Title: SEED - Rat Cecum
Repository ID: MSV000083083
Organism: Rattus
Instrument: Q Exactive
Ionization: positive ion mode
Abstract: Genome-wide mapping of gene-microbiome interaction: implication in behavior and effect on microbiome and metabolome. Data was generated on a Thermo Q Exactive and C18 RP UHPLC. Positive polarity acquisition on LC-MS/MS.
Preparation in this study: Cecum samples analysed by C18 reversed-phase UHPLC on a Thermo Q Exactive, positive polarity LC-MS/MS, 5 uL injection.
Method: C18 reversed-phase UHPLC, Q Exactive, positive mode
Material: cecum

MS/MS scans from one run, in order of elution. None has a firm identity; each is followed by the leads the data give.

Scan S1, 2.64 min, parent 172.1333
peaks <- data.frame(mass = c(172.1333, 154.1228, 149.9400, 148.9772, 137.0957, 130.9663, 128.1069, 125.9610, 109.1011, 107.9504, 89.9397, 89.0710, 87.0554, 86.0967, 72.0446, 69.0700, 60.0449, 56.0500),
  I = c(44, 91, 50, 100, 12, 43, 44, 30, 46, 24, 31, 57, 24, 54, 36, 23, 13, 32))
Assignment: Losses from the precursor: H2O to 154.1228, H2O + NH3 to 137.0957. Ion formula probably C9H18NO2+.

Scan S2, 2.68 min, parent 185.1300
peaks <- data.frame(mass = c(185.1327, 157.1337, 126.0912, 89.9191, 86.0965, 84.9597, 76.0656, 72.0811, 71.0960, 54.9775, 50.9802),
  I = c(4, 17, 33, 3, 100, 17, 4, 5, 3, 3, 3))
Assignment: Fragments with one fitting formula: 157.1337 C8H17N2O+, 126.0912 C7H12NO+, 86.0965 C5H12N+.

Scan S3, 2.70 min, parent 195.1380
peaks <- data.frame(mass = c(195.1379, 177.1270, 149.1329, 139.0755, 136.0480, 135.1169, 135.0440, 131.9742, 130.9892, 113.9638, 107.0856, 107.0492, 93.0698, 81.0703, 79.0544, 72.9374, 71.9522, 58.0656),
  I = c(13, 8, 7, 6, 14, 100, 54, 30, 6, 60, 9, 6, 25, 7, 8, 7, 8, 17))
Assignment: Losses from the precursor: C2H4O2 to 135.1169. Likely formula C12H18O2 ([M+H]+, ion C12H19O2+).

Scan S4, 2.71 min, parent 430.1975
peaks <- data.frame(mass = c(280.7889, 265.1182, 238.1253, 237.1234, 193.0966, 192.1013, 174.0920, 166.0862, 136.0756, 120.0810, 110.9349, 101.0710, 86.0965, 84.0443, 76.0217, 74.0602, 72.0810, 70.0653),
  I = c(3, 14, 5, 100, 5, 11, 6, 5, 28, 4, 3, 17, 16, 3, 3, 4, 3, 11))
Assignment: [M+H]+ of C22H27N3O6; probably Thr-Tyr-Phe, CC(O)C(N)C(=O)NC(Cc1ccc(O)cc1)C(=O)NC(Cc1ccccc1)C(=O)O or a near isomer.
Candidates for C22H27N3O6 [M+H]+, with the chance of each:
Thr-Tyr-Phe, CC(O)C(N)C(=O)NC(Cc1ccc(O)cc1)C(=O)NC(Cc1ccccc1)C(=O)O 74%
other 26%

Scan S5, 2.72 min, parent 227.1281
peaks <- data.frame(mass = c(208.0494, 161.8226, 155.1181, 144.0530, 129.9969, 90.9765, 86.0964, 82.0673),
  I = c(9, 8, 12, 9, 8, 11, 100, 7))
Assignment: Fragments with one fitting formula: 155.1181 C8H15N2O+, 86.0964 C5H12N+.

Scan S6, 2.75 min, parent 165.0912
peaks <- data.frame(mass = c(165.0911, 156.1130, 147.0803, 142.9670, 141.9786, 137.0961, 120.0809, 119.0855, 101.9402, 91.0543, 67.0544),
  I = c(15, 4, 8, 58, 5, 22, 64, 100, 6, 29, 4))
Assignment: Losses from the precursor: CO to 137.0961, CH2O2 to 119.0855. Fragments with one fitting formula: 120.0809 C8H10N+, 119.0855 C9H11+, 91.0543 C7H7+.

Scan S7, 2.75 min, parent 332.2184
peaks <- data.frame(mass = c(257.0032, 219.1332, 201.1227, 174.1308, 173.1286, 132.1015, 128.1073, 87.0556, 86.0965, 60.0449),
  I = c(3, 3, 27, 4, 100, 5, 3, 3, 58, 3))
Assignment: Tentatively Ser-Ile-Leu, CCC(C)C(NC(=O)C(N)CO)C(=O)NC(CC(C)C)C(=O)O or a related isomer (C15H29N3O5, [M+H]+). Likely class: Carboxylic acids and derivatives.
Candidates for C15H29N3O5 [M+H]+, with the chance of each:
Ser-Ile-Ile, CCC(C)C(NC(=O)C(NC(=O)C(N)CO)C(C)CC)C(=O)O 16%
Ser-Ile-Leu, CCC(C)C(NC(=O)C(N)CO)C(=O)NC(CC(C)C)C(=O)O 10%
Ser-Leu-Leu, CC(C)CC(NC(=O)C(CC(C)C)NC(=O)C(N)CO)C(=O)O 4%
Ser-Leu-Ile, CCC(C)C(NC(=O)C(CC(C)C)NC(=O)C(N)CO)C(=O)O 4%
other 66%

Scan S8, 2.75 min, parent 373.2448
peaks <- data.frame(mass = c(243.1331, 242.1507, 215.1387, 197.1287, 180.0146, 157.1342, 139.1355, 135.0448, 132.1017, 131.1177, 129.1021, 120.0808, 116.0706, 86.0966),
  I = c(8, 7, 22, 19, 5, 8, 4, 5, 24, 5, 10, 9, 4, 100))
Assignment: Tentatively Gln-Leu-Ile, CCC(C)C(NC(=O)C(CC(C)C)NC(=O)C(N)CCC(N)=O)C(=O)O or a related isomer (C17H32N4O5, [M+H]+).

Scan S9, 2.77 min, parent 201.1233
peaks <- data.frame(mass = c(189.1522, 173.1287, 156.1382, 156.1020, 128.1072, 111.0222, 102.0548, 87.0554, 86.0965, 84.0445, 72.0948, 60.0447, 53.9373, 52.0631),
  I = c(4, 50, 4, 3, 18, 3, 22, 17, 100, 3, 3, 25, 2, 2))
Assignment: Losses from the precursor: CO to 173.1287. Likely formula C9H16N2O3 ([M+H]+, ion C9H17N2O3+). Likely class: Carboxylic acids and derivatives.
Candidates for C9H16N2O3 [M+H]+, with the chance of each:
Cyclo-(Ile-Ser), CCC(C)C1NC(=O)C(CO)NC1=O 21%
CC(C)CC1N=C(O)C(CO)N=C1O 19%
other 60%

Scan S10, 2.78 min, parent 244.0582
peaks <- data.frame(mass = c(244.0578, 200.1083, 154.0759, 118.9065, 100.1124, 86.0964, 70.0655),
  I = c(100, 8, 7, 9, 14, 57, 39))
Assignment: Composition C11H11NNaO4+; not identified further. This ion alone may not settle the call.

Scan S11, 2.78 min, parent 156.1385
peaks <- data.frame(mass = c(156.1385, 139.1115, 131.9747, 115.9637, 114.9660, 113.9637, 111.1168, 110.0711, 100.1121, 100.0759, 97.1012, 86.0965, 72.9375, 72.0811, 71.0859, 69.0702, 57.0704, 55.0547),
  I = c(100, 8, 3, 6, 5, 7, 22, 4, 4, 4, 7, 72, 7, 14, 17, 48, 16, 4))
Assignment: Losses from the precursor: NH3 to 139.1115, CH3NO to 111.1168. Tentatively the lipid FA 9:1 amide (C9H17NO, [M+H]+).

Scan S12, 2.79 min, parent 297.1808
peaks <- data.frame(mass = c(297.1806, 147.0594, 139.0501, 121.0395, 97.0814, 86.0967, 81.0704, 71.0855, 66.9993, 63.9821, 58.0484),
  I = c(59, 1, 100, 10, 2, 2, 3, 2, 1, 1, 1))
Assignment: Likely formula C15H24N2O4 ([M+H]+, ion C15H25N2O4+). A better scan would help confirm this.
Candidates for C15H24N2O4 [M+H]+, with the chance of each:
CCOC(=O)c1cnn(C)c1COC1CCCC(OC)C1 10%
other 90%

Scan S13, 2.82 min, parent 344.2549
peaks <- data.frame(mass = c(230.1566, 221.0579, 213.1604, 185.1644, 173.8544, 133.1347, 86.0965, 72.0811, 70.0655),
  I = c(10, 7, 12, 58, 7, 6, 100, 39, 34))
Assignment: Tentatively Val-Leu-Ile, CCC(C)C(NC(=O)C(CC(C)C)NC(=O)C(N)C(C)C)C(=O)O or a related isomer (C17H33N3O4, [M+H]+). Likely class: Polypeptides.
Candidates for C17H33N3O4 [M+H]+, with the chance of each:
Val-Ile-Ile, CCC(C)C(NC(=O)C(NC(=O)C(N)C(C)C)C(C)CC)C(=O)O 6%
Val-Ile-Leu, CCC(C)C(NC(=O)C(N)C(C)C)C(=O)NC(CC(C)C)C(=O)O 4%
Val-Leu-Ile, CCC(C)C(NC(=O)C(CC(C)C)NC(=O)C(N)C(C)C)C(=O)O 3%
other 87%

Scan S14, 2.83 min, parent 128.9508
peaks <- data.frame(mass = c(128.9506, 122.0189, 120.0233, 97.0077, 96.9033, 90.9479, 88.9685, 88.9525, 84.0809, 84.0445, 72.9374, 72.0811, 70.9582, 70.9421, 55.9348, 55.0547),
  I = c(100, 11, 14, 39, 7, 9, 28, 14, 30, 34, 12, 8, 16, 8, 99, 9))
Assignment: Reads as inorganic or metal-containing ion.

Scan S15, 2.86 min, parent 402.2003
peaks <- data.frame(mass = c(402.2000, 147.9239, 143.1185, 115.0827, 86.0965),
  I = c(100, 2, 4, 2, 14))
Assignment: Tentatively Thr-Ile-Phe, CCC(C)C(NC(=O)C(N)C(C)O)C(=O)NC(Cc1ccccc1)C(=O)O or a related isomer (C19H29N3O5, [M+Na]+). This ion alone may not settle the call.

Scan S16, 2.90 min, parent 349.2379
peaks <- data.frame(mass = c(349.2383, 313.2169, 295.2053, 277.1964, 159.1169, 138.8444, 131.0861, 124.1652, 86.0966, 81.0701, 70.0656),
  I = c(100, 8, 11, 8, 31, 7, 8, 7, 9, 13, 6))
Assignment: Losses from the precursor: 2 H2O to 313.2169, 3 H2O to 295.2053. Fragments with one fitting formula: 159.1169 C12H15+, 86.0966 C5H12N+, 81.0701 C6H9+.

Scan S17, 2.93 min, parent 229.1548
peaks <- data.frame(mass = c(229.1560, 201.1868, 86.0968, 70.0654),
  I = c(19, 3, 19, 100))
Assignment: Likely formula C11H20N2O3 ([M+H]+, ion C11H21N2O3+).
Candidates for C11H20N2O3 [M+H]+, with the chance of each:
Pro-ile, CCC(C)C(NC(=O)C1CCCN1)C(=O)O 22%
Leucylproline, CC(C)CC(N)C(=O)N1CCCC1C(=O)O 3%
other 75%

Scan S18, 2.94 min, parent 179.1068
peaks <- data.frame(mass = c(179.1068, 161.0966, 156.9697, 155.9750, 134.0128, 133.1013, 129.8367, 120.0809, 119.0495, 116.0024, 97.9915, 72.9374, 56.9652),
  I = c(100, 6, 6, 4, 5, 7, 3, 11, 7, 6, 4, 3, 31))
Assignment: Losses from the precursor: H2O to 161.0966, CH2O2 to 133.1013. Fragments with one fitting formula: 133.1013 C10H13+, 120.0809 C8H10N+.

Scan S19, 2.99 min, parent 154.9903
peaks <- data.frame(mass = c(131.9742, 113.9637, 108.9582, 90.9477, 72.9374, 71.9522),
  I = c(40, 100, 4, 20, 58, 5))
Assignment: Reads as inorganic or metal-containing ion.

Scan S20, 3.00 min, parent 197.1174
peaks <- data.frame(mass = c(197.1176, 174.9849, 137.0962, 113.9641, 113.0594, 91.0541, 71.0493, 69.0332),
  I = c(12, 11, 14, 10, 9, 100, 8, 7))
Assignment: Losses from the precursor: C2H4O2 to 137.0962. Ion formula probably C11H17O3+.
Candidates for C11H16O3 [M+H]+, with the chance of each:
2-(2-phenylmethoxyethoxy)ethanol, OCCOCCOCc1ccccc1 10%
other 90%

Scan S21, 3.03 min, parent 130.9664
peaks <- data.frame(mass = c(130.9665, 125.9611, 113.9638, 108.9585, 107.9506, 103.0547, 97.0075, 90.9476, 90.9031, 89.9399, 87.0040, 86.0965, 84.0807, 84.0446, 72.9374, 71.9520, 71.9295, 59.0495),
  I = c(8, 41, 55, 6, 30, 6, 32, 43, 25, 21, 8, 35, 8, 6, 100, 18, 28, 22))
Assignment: Reads as inorganic or metal-containing ion.

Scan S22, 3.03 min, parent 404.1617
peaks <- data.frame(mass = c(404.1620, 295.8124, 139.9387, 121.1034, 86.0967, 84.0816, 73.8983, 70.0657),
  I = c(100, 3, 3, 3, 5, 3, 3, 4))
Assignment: Composition C18H27N3NaO4S+; not identified further. This ion alone may not settle the call.

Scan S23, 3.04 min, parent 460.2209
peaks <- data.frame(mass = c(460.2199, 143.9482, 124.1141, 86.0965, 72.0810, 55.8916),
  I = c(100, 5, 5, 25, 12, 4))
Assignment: Ion formula probably C25H31N3NaO4+. A better scan would help confirm this.
Candidates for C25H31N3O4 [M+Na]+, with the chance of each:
Dicoumaroyl Spermidine, O=C(C=Cc1ccc(O)cc1)NCCCCNCCCNC(=O)C=Cc1ccc(O)cc1 10%
O=C1CC(c2ccc(O)cc2)NCCCN(C(=O)C=Cc2ccc(O)cc2)CCCCN1 9%
Lunarine, O=C1CCC23C=CC(=O)NCCCCNCCCNC(=O)C=Cc4ccc(c2c4)OC3C1 6%
other 75%

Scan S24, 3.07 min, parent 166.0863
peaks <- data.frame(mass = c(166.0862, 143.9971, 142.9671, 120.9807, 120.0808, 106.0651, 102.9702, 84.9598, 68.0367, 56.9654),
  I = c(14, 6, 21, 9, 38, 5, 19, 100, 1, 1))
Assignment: Losses from the precursor: CH2O2 to 120.0808. Composition C9H12NO2+; not identified further. Much of the strong signal is not assigned to this ion.

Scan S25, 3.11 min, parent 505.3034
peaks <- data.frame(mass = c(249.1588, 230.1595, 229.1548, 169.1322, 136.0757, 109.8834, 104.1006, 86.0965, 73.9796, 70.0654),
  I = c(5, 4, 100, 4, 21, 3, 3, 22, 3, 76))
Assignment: Tentatively CCC(C)C(NC(=O)C1CCCN1C(=O)C(NC(=O)C(N)Cc1ccc(O)cc1)C(C)CC)C(=O)O or a related isomer (C26H40N4O6, [M+H]+).
